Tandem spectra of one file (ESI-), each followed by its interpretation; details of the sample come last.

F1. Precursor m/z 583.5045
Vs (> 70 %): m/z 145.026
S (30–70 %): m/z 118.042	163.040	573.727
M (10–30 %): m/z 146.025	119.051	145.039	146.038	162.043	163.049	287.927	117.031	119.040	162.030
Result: Composition C39H67O3-; not identified further. This scan alone may not settle the call. Retention time: 426 s. Energy setting: 20.

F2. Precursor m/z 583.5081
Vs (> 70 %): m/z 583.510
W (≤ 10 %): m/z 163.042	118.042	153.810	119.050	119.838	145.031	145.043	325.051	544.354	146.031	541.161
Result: Composition C39H67O3-; not identified further. This scan alone may not settle the call. Retention time: 426 s. Energy setting: 20.

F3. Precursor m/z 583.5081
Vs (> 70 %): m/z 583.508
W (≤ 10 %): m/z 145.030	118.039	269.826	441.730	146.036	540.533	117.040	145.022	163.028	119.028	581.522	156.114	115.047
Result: Composition C39H67O3-; not identified further. This scan alone may not settle the call. Retention time: 427 s. Energy setting: 20.

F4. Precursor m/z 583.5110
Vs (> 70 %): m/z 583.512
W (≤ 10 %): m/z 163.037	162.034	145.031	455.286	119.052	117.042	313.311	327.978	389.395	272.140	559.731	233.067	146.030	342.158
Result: Composition C39H67O3-; not identified further. This scan alone may not settle the call. Retention time: 428 s. Energy setting: 20.

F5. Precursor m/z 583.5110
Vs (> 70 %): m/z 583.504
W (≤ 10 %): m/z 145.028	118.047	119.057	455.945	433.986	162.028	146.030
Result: Tentatively triacontyl 3-(4-hydroxyphenyl)prop-2-enoate, CCCCCCCCCCCCCCCCCCCCCCCCCCCCCCOC(=O)C=Cc1ccc(O)cc1 or a related isomer (C39H68O3, [M-H]-). Class: Cinnamic acids and derivatives. This scan alone may not settle the call. Retention time: 428 s. Energy setting: 20.
Possible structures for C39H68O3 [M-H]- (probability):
- triacontyl 3-(4-hydroxyphenyl)prop-2-enoate, CCCCCCCCCCCCCCCCCCCCCCCCCCCCCCOC(=O)C=Cc1ccc(O)cc1 (0.62)
- something else (0.38)
Assigned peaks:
- 145.028 C9H5O2-
- 583.504 C39H67O3- (precursor)

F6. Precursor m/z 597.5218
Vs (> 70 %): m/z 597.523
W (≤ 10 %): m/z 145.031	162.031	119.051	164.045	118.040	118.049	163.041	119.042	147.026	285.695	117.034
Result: Ion formula probably C40H69O3-. Another ion of the same compound would help confirm this. Retention time: 430 s. Energy setting: 20.
Assigned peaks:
- 117.034 C8H5O-
- 119.051 C8H7O-
- 145.031 C9H5O2-
- 163.041 C9H7O3-
- 597.523 C40H69O3- (precursor)

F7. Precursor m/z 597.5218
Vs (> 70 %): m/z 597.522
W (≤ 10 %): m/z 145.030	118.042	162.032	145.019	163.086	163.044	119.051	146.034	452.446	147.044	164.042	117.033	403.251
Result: Ion formula probably C40H69O3-. Another ion of the same compound would help confirm this. Retention time: 430 s. Energy setting: 20.
Assigned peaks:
- 117.033 C8H5O-
- 119.051 C8H7O-
- 145.030 C9H5O2-
- 147.044 C9H7O2-
- 597.522 C40H69O3- (precursor)

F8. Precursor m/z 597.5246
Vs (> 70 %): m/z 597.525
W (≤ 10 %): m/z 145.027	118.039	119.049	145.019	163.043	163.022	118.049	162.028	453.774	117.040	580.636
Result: Ion formula probably C40H69O3-. Another ion of the same compound would help confirm this. Retention time: 430 s. Energy setting: 20.

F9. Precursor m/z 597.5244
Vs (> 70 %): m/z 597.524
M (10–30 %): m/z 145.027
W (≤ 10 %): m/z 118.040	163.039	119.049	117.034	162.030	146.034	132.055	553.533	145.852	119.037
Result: Ion formula probably C40H69O3-. Another ion of the same compound would help confirm this. Retention time: 431 s. Energy setting: 20.

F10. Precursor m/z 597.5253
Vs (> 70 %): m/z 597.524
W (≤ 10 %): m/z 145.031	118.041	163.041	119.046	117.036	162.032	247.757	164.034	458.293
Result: Ion formula probably C40H69O3-. Retention time: 432 s. Energy setting: 20.
Assigned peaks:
- 117.036 C8H5O-
- 145.031 C9H5O2-
- 163.041 C9H7O3-
- 597.524 C40H69O3- (precursor)

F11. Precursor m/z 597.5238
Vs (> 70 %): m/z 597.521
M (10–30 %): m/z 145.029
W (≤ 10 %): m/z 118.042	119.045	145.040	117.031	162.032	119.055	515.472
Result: Ion formula probably C40H69O3-. Another ion of the same compound would help confirm this. Retention time: 433 s. Energy setting: 20.
Assigned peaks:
- 145.029 C9H5O2-
- 597.521 C40H69O3- (precursor)

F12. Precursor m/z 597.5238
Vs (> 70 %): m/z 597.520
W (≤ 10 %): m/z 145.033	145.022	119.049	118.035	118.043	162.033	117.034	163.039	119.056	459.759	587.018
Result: Ion formula probably C40H69O3-. Another ion of the same compound would help confirm this. Retention time: 433 s. Energy setting: 20.

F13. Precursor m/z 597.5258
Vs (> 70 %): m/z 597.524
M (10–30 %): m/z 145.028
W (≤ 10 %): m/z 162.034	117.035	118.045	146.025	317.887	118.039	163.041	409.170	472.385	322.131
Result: Ion formula probably C40H69O3-. Retention time: 435 s. Energy setting: 20.
Assigned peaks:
- 117.035 C8H5O-
- 145.028 C9H5O2-
- 163.041 C9H7O3-
- 597.524 C40H69O3- (precursor)

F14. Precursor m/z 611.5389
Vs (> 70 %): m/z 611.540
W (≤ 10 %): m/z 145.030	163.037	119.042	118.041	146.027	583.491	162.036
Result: [M-H]- of C41H72O3; probably Randilongin, CCCCCCCCCCCCCCCCCCCCCCCCCCCCCCCCOC(=O)C=Cc1ccc(O)cc1 or a near isomer. Class: Cinnamic acids and derivatives. Retention time: 441 s. Energy setting: 20.
Possible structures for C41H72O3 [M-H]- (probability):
- Randilongin, CCCCCCCCCCCCCCCCCCCCCCCCCCCCCCCCOC(=O)C=Cc1ccc(O)cc1 (0.71)
- something else (0.29)
Assigned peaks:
- 145.030 C9H5O2-
- 611.540 C41H71O3- (precursor)

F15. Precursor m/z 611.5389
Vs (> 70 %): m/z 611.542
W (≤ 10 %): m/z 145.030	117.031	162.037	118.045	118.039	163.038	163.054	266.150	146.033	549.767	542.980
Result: Tentatively Randilongin, CCCCCCCCCCCCCCCCCCCCCCCCCCCCCCCCOC(=O)C=Cc1ccc(O)cc1 or a related isomer (C41H72O3, [M-H]-). Class: Cinnamic acids and derivatives. This scan alone may not settle the call. Retention time: 441 s. Energy setting: 20.
Possible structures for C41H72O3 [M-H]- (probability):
- Randilongin, CCCCCCCCCCCCCCCCCCCCCCCCCCCCCCCCOC(=O)C=Cc1ccc(O)cc1 (0.62)
- something else (0.38)
Assigned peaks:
- 145.030 C9H5O2-
- 163.038 C9H7O3-
- 163.054 C13H7-
- 611.542 C41H71O3- (precursor)

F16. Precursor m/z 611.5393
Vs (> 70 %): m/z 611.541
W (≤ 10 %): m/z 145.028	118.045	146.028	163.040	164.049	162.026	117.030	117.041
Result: Tentatively Randilongin, CCCCCCCCCCCCCCCCCCCCCCCCCCCCCCCCOC(=O)C=Cc1ccc(O)cc1 or a related isomer (C41H72O3, [M-H]-). Class: Cinnamic acids and derivatives. Retention time: 441 s. Energy setting: 20.
Possible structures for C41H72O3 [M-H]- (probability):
- Randilongin, CCCCCCCCCCCCCCCCCCCCCCCCCCCCCCCCOC(=O)C=Cc1ccc(O)cc1 (0.65)
- something else (0.35)
Assigned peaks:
- 145.028 C9H5O2-
- 163.040 C9H7O3-
- 611.541 C41H71O3- (precursor)

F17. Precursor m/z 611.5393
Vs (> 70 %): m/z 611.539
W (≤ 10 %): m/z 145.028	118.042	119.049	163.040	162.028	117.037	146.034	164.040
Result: Tentatively Randilongin, CCCCCCCCCCCCCCCCCCCCCCCCCCCCCCCCOC(=O)C=Cc1ccc(O)cc1 or a related isomer (C41H72O3, [M-H]-). Class: Cinnamic acids and derivatives. Retention time: 442 s. Energy setting: 20.
Possible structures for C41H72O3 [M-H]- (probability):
- Randilongin, CCCCCCCCCCCCCCCCCCCCCCCCCCCCCCCCOC(=O)C=Cc1ccc(O)cc1 (0.61)
- something else (0.39)
Assigned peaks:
- 119.049 C8H7O-
- 145.028 C9H5O2-
- 163.040 C9H7O3-
- 611.539 C41H71O3- (precursor)

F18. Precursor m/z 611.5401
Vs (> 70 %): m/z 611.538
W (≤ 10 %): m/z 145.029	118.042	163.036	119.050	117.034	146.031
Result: Tentatively Randilongin, CCCCCCCCCCCCCCCCCCCCCCCCCCCCCCCCOC(=O)C=Cc1ccc(O)cc1 or a related isomer (C41H72O3, [M-H]-). Class: Cinnamic acids and derivatives. Retention time: 442 s. Energy setting: 20.
Possible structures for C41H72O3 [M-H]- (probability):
- Randilongin, CCCCCCCCCCCCCCCCCCCCCCCCCCCCCCCCOC(=O)C=Cc1ccc(O)cc1 (0.61)
- something else (0.39)
Assigned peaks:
- 117.034 C8H5O-
- 119.050 C8H7O-
- 145.029 C9H5O2-
- 611.538 C41H71O3- (precursor)

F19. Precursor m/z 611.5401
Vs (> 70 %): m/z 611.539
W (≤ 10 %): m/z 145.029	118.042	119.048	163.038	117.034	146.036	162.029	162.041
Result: Tentatively Randilongin, CCCCCCCCCCCCCCCCCCCCCCCCCCCCCCCCOC(=O)C=Cc1ccc(O)cc1 or a related isomer (C41H72O3, [M-H]-). Class: Cinnamic acids and derivatives. Retention time: 442 s. Energy setting: 20.
Possible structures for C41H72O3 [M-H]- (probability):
- Randilongin, CCCCCCCCCCCCCCCCCCCCCCCCCCCCCCCCOC(=O)C=Cc1ccc(O)cc1 (0.61)
- something else (0.39)
Assigned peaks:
- 117.034 C8H5O-
- 145.029 C9H5O2-
- 163.038 C9H7O3-
- 611.539 C41H71O3- (precursor)

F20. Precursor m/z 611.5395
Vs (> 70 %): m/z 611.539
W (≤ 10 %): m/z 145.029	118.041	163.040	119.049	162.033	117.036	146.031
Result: Tentatively Randilongin, CCCCCCCCCCCCCCCCCCCCCCCCCCCCCCCCOC(=O)C=Cc1ccc(O)cc1 or a related isomer (C41H72O3, [M-H]-). Class: Cinnamic acids and derivatives. Retention time: 443 s. Energy setting: 20.
Possible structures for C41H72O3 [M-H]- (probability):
- Randilongin, CCCCCCCCCCCCCCCCCCCCCCCCCCCCCCCCOC(=O)C=Cc1ccc(O)cc1 (0.61)
- something else (0.39)
Assigned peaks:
- 117.036 C8H5O-
- 119.049 C8H7O-
- 145.029 C9H5O2-
- 163.040 C9H7O3-
- 611.539 C41H71O3- (precursor)

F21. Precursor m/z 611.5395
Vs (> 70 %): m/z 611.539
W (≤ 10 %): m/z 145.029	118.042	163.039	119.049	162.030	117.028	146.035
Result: Tentatively Randilongin, CCCCCCCCCCCCCCCCCCCCCCCCCCCCCCCCOC(=O)C=Cc1ccc(O)cc1 or a related isomer (C41H72O3, [M-H]-). Class: Cinnamic acids and derivatives. Retention time: 443 s. Energy setting: 20.
Possible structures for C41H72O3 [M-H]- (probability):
- Randilongin, CCCCCCCCCCCCCCCCCCCCCCCCCCCCCCCCOC(=O)C=Cc1ccc(O)cc1 (0.61)
- something else (0.39)
Assigned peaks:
- 119.049 C8H7O-
- 145.029 C9H5O2-
- 163.039 C9H7O3-
- 611.539 C41H71O3- (precursor)

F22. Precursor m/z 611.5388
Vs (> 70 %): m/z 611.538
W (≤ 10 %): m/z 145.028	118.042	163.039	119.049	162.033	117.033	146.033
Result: Tentatively Randilongin, CCCCCCCCCCCCCCCCCCCCCCCCCCCCCCCCOC(=O)C=Cc1ccc(O)cc1 or a related isomer (C41H72O3, [M-H]-). Retention time: 443 s. Energy setting: 20.
Possible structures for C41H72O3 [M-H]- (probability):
- Randilongin, CCCCCCCCCCCCCCCCCCCCCCCCCCCCCCCCOC(=O)C=Cc1ccc(O)cc1 (0.61)
- something else (0.39)
Assigned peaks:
- 117.033 C8H5O-
- 119.049 C8H7O-
- 145.028 C9H5O2-
- 163.039 C9H7O3-
- 611.538 C41H71O3- (precursor)

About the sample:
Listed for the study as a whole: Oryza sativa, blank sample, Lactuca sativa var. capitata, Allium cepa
MS platform: Waters Xevo G2 Q-Tof
Run details: tissue: leaf, stem; organism: Lindera praecox
Project: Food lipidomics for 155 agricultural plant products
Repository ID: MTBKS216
